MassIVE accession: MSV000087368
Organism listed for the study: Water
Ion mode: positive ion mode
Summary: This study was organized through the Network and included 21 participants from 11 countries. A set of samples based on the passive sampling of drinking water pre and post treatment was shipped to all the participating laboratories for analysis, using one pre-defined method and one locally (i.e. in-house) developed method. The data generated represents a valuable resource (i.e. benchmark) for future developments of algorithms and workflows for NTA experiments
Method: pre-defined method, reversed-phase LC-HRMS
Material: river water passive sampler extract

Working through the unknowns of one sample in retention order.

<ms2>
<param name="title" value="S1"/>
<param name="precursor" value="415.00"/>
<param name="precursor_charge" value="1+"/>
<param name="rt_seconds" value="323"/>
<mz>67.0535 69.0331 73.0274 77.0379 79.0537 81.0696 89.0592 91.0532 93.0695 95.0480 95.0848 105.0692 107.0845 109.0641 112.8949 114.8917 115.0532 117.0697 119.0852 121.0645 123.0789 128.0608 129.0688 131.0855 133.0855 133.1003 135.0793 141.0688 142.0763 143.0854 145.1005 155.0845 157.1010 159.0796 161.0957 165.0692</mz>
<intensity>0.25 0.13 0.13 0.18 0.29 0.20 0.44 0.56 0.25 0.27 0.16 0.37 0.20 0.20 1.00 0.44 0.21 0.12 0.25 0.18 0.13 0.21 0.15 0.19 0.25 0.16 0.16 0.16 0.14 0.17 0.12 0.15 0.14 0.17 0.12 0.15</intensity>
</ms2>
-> Small ions: 157.1010 C12H13+, 143.0854 C11H11+, 131.0855 C10H11+, 121.0645 C8H9O+, 119.0852 C9H11+, 117.0697 C9H9+, 93.0695 C7H9+, 81.0696 C6H9+.

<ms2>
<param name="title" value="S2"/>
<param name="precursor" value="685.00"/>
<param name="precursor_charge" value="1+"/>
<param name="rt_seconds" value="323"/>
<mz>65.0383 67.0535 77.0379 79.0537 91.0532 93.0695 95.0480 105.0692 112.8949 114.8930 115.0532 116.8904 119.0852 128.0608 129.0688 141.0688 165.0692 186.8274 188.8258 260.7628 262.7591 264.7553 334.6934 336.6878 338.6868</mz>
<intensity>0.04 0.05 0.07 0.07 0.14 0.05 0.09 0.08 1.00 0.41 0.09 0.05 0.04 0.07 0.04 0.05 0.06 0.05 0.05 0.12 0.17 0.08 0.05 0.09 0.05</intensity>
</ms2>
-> Likely inorganic or metal-containing ion. Estimated probability 0.80.

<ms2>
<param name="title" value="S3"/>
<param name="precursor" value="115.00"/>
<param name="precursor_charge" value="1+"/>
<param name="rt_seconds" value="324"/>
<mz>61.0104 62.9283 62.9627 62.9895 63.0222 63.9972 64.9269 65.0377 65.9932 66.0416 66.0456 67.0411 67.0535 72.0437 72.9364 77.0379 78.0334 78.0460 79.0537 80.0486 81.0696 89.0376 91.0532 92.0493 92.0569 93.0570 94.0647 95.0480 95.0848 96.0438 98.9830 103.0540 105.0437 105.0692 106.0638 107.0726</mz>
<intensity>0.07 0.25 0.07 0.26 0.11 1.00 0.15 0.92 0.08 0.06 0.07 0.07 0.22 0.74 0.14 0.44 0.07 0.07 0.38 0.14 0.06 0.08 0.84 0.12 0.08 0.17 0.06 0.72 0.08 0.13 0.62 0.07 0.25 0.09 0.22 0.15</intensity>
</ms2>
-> Not annotated.

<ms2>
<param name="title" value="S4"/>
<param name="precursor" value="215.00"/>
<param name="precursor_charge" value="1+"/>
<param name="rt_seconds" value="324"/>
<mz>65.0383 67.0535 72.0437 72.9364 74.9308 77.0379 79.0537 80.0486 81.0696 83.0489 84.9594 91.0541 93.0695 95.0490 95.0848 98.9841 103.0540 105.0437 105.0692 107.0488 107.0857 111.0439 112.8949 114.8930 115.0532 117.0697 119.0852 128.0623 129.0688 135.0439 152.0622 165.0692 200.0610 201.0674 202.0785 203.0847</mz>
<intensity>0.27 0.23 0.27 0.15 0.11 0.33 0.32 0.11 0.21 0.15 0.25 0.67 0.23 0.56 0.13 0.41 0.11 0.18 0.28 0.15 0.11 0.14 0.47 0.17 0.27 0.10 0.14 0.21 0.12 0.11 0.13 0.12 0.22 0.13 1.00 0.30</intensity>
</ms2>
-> Small ions: 111.0439 C6H7O2+, 107.0488 C7H7O+, 95.0490 C6H7O+, 91.0541 C7H7+, 65.0383 C5H5+.

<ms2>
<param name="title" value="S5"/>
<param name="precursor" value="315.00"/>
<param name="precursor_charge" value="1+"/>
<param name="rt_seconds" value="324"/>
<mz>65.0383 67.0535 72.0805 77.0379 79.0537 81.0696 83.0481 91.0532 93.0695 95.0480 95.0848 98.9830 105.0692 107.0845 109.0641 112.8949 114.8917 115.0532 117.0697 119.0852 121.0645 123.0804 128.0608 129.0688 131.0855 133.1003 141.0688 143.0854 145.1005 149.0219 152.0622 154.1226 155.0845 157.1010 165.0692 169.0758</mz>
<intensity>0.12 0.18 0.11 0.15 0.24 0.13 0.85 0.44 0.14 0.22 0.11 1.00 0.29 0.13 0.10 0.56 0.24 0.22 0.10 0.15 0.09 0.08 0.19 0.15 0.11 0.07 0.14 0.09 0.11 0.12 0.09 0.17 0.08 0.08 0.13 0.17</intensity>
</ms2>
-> Likely inorganic or metal-containing ion. A better scan would help confirm this. Estimated probability 0.78.

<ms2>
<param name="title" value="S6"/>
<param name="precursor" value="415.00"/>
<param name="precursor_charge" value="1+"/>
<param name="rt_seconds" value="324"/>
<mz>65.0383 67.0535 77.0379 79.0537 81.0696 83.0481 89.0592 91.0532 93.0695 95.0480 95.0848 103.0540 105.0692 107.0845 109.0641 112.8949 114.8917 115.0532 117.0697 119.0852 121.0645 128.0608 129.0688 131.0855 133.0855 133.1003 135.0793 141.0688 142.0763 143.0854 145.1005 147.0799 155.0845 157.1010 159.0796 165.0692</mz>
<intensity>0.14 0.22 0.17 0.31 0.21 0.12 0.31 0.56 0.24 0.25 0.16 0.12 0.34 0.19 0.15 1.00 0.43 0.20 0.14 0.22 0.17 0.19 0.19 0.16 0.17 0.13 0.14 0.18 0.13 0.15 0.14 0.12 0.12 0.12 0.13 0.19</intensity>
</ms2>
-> Small ions: 157.1010 C12H13+, 143.0854 C11H11+, 131.0855 C10H11+, 121.0645 C8H9O+, 119.0852 C9H11+, 117.0697 C9H9+, 103.0540 C8H7+, 93.0695 C7H9+, 81.0696 C6H9+, 65.0383 C5H5+.

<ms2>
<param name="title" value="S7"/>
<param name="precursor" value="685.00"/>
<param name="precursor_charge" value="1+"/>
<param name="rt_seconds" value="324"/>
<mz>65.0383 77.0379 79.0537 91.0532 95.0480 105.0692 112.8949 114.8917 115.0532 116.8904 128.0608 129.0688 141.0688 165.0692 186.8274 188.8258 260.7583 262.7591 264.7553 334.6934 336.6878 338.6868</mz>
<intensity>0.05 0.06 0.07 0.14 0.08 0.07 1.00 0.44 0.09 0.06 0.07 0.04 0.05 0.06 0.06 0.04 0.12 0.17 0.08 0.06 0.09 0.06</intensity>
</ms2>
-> Likely inorganic or metal-containing ion. Estimated probability 0.80.

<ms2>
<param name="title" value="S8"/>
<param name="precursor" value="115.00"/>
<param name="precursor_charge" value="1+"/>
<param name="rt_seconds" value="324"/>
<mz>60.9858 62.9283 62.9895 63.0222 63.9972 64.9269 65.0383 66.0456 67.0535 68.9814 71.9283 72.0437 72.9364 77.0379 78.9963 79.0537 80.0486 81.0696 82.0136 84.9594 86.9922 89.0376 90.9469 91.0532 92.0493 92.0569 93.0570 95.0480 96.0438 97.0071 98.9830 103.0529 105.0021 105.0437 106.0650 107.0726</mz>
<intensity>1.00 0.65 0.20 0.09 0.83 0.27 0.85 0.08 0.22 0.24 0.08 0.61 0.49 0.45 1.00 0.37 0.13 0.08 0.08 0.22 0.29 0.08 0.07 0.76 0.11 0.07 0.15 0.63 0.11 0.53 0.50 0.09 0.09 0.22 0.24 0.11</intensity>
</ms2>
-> Not annotated.

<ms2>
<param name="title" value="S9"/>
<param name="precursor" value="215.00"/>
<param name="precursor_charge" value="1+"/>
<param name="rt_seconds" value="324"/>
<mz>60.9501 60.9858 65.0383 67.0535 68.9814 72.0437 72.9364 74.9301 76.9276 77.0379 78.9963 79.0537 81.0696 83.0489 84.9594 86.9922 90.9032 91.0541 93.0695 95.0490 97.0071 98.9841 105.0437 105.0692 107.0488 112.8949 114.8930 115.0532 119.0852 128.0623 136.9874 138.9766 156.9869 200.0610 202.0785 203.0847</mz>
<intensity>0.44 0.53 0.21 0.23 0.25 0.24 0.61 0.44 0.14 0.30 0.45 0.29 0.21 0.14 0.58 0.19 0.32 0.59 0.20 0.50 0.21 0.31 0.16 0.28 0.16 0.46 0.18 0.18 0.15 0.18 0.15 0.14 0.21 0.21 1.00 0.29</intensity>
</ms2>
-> Small ions: 107.0488 C7H7O+, 95.0490 C6H7O+, 91.0541 C7H7+, 65.0383 C5H5+.

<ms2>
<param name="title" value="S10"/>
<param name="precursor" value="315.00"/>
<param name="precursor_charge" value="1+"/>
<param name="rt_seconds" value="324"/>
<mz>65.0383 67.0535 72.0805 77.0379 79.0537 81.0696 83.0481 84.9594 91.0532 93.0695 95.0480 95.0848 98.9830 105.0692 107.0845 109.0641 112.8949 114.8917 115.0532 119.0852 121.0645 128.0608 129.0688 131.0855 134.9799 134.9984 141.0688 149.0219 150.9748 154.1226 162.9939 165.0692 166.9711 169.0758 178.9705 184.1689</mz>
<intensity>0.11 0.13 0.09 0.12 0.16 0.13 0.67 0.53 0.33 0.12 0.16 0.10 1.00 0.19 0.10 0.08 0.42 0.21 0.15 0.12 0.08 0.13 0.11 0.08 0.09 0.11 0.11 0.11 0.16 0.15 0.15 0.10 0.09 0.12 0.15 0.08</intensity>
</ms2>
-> Likely inorganic or metal-containing ion. A better scan would help confirm this. Estimated probability 0.78.

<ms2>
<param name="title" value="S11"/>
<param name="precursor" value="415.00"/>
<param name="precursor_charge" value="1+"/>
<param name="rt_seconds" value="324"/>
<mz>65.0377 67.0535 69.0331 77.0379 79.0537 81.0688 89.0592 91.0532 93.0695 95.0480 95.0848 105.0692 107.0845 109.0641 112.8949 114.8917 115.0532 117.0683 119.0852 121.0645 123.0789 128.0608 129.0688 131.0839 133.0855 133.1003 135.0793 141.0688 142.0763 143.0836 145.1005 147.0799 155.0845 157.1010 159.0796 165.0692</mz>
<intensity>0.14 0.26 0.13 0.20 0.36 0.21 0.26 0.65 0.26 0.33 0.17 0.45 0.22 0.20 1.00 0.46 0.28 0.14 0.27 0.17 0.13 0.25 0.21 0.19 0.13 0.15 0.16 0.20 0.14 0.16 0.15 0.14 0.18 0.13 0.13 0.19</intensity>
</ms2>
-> Small ions: 157.1010 C12H13+, 121.0645 C8H9O+, 119.0852 C9H11+, 93.0695 C7H9+.

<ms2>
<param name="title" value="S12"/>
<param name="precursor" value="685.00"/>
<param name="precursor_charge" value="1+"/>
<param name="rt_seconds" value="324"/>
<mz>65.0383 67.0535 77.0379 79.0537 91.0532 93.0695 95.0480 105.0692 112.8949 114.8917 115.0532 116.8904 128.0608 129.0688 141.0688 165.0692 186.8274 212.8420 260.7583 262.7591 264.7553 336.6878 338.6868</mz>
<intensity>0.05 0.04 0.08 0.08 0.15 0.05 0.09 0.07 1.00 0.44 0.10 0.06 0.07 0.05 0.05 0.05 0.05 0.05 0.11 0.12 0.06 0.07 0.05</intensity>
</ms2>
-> Likely inorganic or metal-containing ion. Estimated probability 0.80.

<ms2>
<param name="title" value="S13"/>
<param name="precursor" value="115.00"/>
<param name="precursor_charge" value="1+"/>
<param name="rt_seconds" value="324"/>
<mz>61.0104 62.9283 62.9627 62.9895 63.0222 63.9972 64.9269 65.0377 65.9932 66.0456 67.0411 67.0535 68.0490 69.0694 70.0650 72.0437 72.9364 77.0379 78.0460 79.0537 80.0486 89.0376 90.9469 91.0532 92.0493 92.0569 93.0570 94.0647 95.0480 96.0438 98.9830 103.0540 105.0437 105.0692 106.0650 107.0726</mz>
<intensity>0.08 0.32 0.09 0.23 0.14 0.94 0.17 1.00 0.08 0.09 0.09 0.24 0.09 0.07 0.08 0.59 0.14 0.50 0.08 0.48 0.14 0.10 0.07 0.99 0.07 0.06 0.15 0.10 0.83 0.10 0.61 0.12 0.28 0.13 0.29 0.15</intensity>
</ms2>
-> Not annotated.

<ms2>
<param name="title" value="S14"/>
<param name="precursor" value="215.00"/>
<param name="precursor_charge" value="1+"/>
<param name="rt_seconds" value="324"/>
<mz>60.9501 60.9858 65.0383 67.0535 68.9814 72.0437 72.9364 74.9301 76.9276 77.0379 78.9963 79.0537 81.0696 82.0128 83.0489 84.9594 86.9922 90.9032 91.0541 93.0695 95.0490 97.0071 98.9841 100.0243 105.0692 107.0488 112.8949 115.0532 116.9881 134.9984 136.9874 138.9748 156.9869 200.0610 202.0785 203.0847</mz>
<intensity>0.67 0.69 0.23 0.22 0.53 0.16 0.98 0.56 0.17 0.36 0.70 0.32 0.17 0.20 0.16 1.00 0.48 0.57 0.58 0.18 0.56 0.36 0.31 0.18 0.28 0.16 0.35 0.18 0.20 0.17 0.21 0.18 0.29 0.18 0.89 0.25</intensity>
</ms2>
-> Small ions: 107.0488 C7H7O+, 95.0490 C6H7O+, 91.0541 C7H7+, 65.0383 C5H5+.

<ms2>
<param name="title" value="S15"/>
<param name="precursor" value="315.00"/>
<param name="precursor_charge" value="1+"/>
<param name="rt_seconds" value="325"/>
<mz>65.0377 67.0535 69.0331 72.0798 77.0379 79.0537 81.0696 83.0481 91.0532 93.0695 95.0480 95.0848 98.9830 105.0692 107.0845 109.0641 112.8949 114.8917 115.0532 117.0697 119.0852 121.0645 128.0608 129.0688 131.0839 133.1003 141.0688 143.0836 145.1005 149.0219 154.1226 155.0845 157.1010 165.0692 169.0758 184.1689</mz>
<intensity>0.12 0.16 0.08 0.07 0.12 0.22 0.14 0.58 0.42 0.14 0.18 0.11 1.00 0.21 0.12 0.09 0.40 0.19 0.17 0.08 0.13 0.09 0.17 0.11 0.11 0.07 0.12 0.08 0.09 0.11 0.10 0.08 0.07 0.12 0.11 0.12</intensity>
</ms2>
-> Likely inorganic or metal-containing ion. A better scan would help confirm this. Estimated probability 0.78.

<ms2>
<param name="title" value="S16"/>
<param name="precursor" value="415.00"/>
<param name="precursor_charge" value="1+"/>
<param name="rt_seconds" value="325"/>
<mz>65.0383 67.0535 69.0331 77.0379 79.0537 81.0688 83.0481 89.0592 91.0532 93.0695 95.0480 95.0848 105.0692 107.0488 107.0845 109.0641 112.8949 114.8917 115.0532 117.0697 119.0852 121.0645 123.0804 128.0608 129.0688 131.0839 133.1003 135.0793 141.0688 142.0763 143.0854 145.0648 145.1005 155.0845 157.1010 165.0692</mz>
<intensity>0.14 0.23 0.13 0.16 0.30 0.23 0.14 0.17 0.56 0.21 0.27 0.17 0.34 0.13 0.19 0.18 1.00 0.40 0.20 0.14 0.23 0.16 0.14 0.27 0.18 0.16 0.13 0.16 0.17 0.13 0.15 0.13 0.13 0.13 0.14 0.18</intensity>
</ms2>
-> Small ions: 157.1010 C12H13+, 143.0854 C11H11+, 123.0804 C8H11O+, 121.0645 C8H9O+, 119.0852 C9H11+, 117.0697 C9H9+, 107.0488 C7H7O+, 93.0695 C7H9+, 65.0383 C5H5+.
